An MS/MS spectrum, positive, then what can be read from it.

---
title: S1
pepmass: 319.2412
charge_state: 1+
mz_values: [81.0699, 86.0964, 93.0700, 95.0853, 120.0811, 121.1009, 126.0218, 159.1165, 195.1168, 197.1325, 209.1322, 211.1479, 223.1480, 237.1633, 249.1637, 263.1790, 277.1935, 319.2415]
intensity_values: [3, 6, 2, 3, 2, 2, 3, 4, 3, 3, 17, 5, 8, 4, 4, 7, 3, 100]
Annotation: Losses from the precursor: C3H6 to 277.1935, C4H8 to 263.1790. Low-mass fragments fit 159.1165 C12H15+, 121.1009 C9H13+, 95.0853 C7H11+, 93.0700 C7H9+, 86.0964 C5H12N+, 81.0699 C6H9+. Possible markers: 86.0964 (leucine or isoleucine immonium). Eluted at 3.6 min.

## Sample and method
Sample origin: Mus musculus
MS platform: Q Exactive
Study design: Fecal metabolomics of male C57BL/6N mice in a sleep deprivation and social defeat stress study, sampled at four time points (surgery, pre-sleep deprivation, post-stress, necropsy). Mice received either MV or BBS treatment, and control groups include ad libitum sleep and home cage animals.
Run details: strain: C57BL/6N; material: stool; method: C18 reverse phase, positive mode, Q Exactive; sleep: sleep deprivation; latitude and longitude as deposited: 42.06 N, 87.67 W; treatment: MV; time: necropsy; extract: methanol-water (1:1)
Dataset: ONR Primary - Stool
Tags: sleep, GNPS, ONR, Stool, Metabolomics
